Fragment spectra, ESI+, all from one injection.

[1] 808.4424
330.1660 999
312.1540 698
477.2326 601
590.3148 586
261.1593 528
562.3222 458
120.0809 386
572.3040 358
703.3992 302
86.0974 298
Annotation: Ion C38H62N7O12+, likely [M+H]+ of C38H61N7O12; structure open. Elutes at 4.2 min.
Assigned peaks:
  86.0974: C5H12N+
  120.0809: C8H10N+
  261.1593: C13H19N5O+•
  703.3992: C32H57N5O12+•

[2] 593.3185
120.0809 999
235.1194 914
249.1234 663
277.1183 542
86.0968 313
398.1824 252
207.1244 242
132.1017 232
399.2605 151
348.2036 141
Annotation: By mass alone: 120.0809 C8H10N+, 86.0968 C5H12N+. Elutes at 4.3 min.

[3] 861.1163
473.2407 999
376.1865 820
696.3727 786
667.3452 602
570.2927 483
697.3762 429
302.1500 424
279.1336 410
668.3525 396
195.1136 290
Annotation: Unknown. Elutes at 4.5 min.

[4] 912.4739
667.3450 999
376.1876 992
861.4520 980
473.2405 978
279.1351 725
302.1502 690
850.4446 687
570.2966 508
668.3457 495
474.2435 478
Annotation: Unknown. Elutes at 4.5 min.

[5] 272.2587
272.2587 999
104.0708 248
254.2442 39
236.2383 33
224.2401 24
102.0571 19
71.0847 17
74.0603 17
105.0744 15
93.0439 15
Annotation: Composition C16H34NO2+; not identified further. A better scan would help confirm this. Elutes at 5.6 min.
Assigned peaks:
  74.0603: C3H8NO+
  104.0708: C4H10NO2+
  236.2383: C16H30N+
  272.2587: C16H34NO2+ precursor
Ranked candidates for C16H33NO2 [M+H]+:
  2-(Dodecyldimethylammonio)acetate, CCCCCCCCCCCC[N+](C)(C)CC(=O)[O-]: 0.16
  not listed: 0.84

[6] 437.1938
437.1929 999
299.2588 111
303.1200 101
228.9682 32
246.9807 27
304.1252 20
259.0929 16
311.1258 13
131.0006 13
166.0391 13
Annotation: Best ion formula, uncertain: C24H30NaO6+. Possibly formed in the source. Elutes at 6.1 min.

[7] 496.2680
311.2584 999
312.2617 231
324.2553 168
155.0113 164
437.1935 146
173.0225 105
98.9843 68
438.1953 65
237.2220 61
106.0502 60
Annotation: A weak lead: LPS 16:1, C22H42NO9P, [M+H]+. Elutes at 6.1 min.
Assigned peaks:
  98.9843: H4O4P+
  106.0502: C3H8NO3+
  155.0113: C3H8O5P+
  173.0225: C3H10O6P+
  237.2220: C16H29O+
  311.2584: C19H35O3+
  324.2553: C19H34NO3+
  437.1935: C19H34O9P+

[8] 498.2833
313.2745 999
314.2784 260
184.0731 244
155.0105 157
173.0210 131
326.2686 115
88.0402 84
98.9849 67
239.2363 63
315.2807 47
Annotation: Likely the lipid LPS 16:0 (C22H44NO9P, [M+H]+). Elutes at 6.5 min.
Assigned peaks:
  88.0402: C3H6NO2+
  98.9849: H4O4P+
  155.0105: C3H8O5P+
  173.0210: C3H10O6P+
  184.0731: C5H15NO4P+
  313.2745: C19H37O3+

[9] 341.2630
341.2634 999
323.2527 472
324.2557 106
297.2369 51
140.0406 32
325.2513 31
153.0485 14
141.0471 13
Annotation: Best ion formula, uncertain: C19H37N2OS+. Elutes at 6.8 min.
Assigned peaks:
  297.2369: C17H33N2S+
  323.2527: C19H35N2S+
  341.2634: C19H37N2OS+ precursor

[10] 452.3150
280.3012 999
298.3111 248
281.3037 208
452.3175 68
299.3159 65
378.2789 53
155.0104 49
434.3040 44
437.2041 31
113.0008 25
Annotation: A weak lead: LPE O-17:1, C22H46NO6P, [M+H]+. Elutes at 7.0 min.
Assigned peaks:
  155.0104: C3H8O5P+
  280.3012: C19H38N+
  298.3111: C19H40NO+
  378.2789: C19H41NO4P+
  434.3040: C22H45NO5P+
  452.3175: C22H47NO6P+ precursor

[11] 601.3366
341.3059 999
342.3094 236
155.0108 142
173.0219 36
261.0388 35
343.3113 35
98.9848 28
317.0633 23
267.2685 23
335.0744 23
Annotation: Likely the lipid LPI 18:0 (C27H53O12P, [M+H]+). Elutes at 7.1 min.
Assigned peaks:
  155.0108: C3H8O5P+
  341.3059: C21H41O3+

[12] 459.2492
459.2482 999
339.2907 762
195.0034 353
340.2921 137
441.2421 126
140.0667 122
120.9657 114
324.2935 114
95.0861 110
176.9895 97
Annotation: Composition C21H41NaO7P+; not identified further. Elutes at 7.3 min.

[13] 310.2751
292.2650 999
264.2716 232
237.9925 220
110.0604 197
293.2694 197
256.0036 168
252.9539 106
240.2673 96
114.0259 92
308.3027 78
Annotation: Composition C19H36NO2+; not identified further. A better scan would help confirm this. Elutes at 7.3 min.
Assigned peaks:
  110.0604: C6H8NO+
  292.2650: C19H34NO+

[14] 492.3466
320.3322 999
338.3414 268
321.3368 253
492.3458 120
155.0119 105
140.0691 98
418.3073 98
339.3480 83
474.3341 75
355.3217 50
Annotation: Likely the lipid LPE O-20:2 (C25H50NO6P, [M+H]+). Elutes at 7.5 min.
Assigned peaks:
  155.0119: C3H8O5P+
  320.3322: C22H42N+
  338.3414: C22H44NO+
  355.3217: C22H43O3+
  474.3341: C25H49NO5P+
  492.3458: C25H51NO6P+ precursor

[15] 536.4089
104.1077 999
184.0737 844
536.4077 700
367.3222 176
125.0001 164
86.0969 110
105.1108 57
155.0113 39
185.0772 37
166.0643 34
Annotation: A weak lead: LPC O-20:1, C28H58NO6P, [M+H]+. Elutes at 7.7 min.
Assigned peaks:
  86.0969: C5H12N+
  104.1077: C5H14NO+
  125.0001: C2H6O4P+
  184.0737: C5H15NO4P+
  367.3222: C23H43O3+
  536.4077: C28H59NO6P+ precursor

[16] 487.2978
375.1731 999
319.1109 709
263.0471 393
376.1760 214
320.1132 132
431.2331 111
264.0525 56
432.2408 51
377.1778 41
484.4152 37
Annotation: [M+H]+ of C29H43O4P; best candidate, uncertain: CC(C)(C)c1cc2c(c(C(C)(C)C)c1)OP(=O)(O)Oc1c(cc(C(C)(C)C)cc1C(C)(C)C)C2. A better scan would help confirm this. Elutes at 7.7 min.
Assigned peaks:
  263.0471: C13H12O4P+
  319.1109: C17H20O4P+
  375.1731: C21H28O4P+
Ranked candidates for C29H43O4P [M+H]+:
  CC(C)(C)c1cc2c(c(C(C)(C)C)c1)OP(=O)(O)Oc1c(cc(C(C)(C)C)cc1C(C)(C)C)C2: 0.53
  not listed: 0.47

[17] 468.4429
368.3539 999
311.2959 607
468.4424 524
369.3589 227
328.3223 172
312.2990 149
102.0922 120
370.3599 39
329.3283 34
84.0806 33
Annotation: Tentatively CCCCCCCCCCCCCCCCCC(=O)OCCN1C(C)(C)CC(O)CC1(C)C or a related isomer (C29H57NO3, [M+H]+). Likely class: Fatty Acyls. Elutes at 7.7 min.
Assigned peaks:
  102.0922: C5H12NO+
  311.2959: C20H39O2+
  328.3223: C20H42NO2+
  368.3539: C23H46NO2+
  468.4424: C29H58NO3+ precursor
Ranked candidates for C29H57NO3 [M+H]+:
  CCCCCCCCCCCCCCCCCC(=O)OCCN1C(C)(C)CC(O)CC1(C)C: 0.63
  not listed: 0.37

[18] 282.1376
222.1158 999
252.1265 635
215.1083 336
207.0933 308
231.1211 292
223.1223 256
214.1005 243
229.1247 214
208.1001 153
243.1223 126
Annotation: Precursor loses CH2O to 252.1265, C2H4O2 to 222.1158. Elutes at 7.8 min.

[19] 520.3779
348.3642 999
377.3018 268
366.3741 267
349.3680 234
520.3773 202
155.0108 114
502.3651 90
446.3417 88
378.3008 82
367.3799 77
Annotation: Likely the lipid LPE O-22:2 (C27H54NO6P, [M+H]+). Elutes at 8.1 min.
Assigned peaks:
  155.0108: C3H8O5P+
  348.3642: C24H46N+
  366.3741: C24H48NO+
  446.3417: C24H49NO4P+
  502.3651: C27H53NO5P+
  520.3773: C27H55NO6P+ precursor

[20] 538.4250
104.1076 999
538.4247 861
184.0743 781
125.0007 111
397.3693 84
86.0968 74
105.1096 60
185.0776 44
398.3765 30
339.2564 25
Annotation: A weak lead: LPC O-20:0, C28H60NO6P, [M+H]+. Elutes at 8.5 min.
Assigned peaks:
  86.0968: C5H12N+
  104.1076: C5H14NO+
  125.0007: C2H6O4P+
  184.0743: C5H15NO4P+
  397.3693: C25H49O3+
  538.4247: C28H61NO6P+ precursor

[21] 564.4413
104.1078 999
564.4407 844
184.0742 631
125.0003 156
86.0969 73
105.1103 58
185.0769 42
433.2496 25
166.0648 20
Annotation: A weak lead: LPC O-22:1, C30H62NO6P, [M+H]+. Elutes at 8.6 min.
Assigned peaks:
  86.0969: C5H12N+
  104.1078: C5H14NO+
  125.0003: C2H6O4P+
  184.0742: C5H15NO4P+
  564.4407: C30H63NO6P+ precursor

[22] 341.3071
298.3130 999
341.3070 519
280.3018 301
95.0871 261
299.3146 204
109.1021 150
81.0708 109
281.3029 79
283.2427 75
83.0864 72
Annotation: Best ion formula, uncertain: C21H41O3+. A better scan would help confirm this. Much of the strong signal is not assigned to this ion. Elutes at 8.6 min.

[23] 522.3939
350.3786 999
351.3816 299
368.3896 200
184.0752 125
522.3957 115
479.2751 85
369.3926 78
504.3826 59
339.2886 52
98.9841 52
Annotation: A weak lead: LPE O-22:1, C27H56NO6P, [M+H]+. A better scan would help confirm this. Elutes at 8.7 min.
Assigned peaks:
  98.9841: H4O4P+
  350.3786: C24H48N+
  368.3896: C24H50NO+
  504.3826: C27H55NO5P+
  522.3957: C27H57NO6P+ precursor

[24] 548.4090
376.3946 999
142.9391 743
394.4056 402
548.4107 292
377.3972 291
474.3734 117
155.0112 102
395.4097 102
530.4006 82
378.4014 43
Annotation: Likely the lipid LPE O-24:2 (C29H58NO6P, [M+H]+). Elutes at 8.8 min.
Assigned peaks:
  155.0112: C3H8O5P+
  376.3946: C26H50N+
  394.4056: C26H52NO+
  474.3734: C26H53NO4P+
  530.4006: C29H57NO5P+
  548.4107: C29H59NO6P+ precursor

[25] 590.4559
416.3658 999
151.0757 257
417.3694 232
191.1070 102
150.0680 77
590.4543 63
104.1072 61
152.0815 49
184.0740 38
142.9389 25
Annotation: A weak lead: LPC O-24:2, C32H64NO6P, [M+H]+. Elutes at 8.9 min.
Assigned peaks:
  104.1072: C5H14NO+
  151.0757: C9H11O2+
  191.1070: C12H15O2+
  590.4543: C32H65NO6P+ precursor

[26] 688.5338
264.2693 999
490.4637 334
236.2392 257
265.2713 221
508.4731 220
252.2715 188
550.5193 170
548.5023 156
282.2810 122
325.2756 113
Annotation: A weak lead: HexCer 32:1;O3, C38H73NO9, [M+H]+. Elutes at 9.1 min.
Assigned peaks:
  236.2392: C16H30N+
  264.2693: C18H34N+
  282.2810: C18H36NO+
  325.2756: C20H37O3+
  490.4637: C32H60NO2+
  508.4731: C32H62NO3+
  550.5193: C35H68NO3+

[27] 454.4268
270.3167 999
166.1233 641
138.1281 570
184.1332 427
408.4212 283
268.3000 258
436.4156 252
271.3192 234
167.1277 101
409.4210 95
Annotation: Tentatively 10-(octadecylamino)-10-oxodecanoic acid, CCCCCCCCCCCCCCCCCCNC(=O)CCCCCCCCC(=O)O or a related isomer (C28H55NO3, [M+H]+). Likely class: Fatty Acyls. Elutes at 9.2 min.
Assigned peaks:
  138.1281: C9H16N+
  166.1233: C10H16NO+
  184.1332: C10H18NO2+
  268.3000: C18H38N+
  270.3167: C18H40N+
  408.4212: C27H54NO+
  436.4156: C28H54NO2+
Ranked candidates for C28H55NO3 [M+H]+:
  10-(octadecylamino)-10-oxodecanoic acid, CCCCCCCCCCCCCCCCCCNC(=O)CCCCCCCCC(=O)O: 0.69
  not listed: 0.31

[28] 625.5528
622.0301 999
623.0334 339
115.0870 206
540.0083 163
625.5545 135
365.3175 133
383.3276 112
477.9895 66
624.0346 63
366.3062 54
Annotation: Composition C37H73N2O5+; not identified further. Much of the strong signal is not assigned to this ion. Elutes at 9.2 min.

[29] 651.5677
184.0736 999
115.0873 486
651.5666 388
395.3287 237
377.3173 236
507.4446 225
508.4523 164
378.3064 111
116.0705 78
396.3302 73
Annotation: By mass alone: 116.0705 C5H10NO2+, 115.0873 C5H11N2O+. Elutes at 9.5 min.

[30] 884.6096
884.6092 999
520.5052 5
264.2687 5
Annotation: Composition C46H87NNaO13+; not identified further. Another ion of the same compound would help confirm this. Elutes at 9.5 min.

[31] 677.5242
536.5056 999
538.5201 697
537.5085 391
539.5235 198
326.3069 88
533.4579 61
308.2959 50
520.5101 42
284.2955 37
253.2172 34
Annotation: A weak lead: PE-Cer 34:1;O3, C36H73N2O7P, [M+H]+. Elutes at 9.6 min.
Assigned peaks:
  308.2959: C20H38NO+
  326.3069: C20H40NO2+
  520.5101: C34H66NO2+
  533.4579: C34H61O4+
  536.5056: C34H66NO3+
  538.5201: C34H68NO3+

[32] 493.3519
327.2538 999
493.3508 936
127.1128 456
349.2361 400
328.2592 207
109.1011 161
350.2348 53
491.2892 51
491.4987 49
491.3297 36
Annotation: Best ion formula, uncertain: C27H50NaO6+. Elutes at 9.7 min.
Assigned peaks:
  109.1011: C8H13+
  127.1128: C8H15O+
  327.2538: C19H35O4+
  349.2361: C19H34NaO4+
  493.3508: C27H50NaO6+ precursor

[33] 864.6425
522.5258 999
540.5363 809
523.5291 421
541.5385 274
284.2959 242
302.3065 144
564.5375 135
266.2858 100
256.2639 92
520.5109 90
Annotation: A weak lead: Hex2Cer 34:0;O2, C46H89NO13, [M+H]+. Elutes at 9.7 min.
Assigned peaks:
  256.2639: C16H34NO+
  266.2858: C18H36N+
  284.2959: C18H38NO+
  302.3065: C18H40NO2+
  520.5109: C34H66NO2+
  522.5258: C34H68NO2+
  540.5363: C34H70NO3+
  564.5375: C36H70NO3+

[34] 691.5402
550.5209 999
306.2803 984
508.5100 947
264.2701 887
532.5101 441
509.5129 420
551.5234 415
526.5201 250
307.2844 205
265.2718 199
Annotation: Best ion formula, uncertain: C37H76N2O7P+. A better scan would help confirm this. Elutes at 9.7 min.
Assigned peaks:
  264.2701: C18H34N+
  306.2803: C20H36NO+
  508.5100: C33H66NO2+
  526.5201: C33H68NO3+
  532.5101: C35H66NO2+
  550.5209: C35H68NO3+

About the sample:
Source: Homo sapiens
Instrument: maXis
Preparation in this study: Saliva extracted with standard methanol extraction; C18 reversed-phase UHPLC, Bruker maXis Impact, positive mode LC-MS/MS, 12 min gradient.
Sample metadata: treatment: before tooth brushing; time: time point 1; material: saliva; extract: methanol
Dataset: SEED - Saliva Metabolomics
Keywords: SEED, Saliva
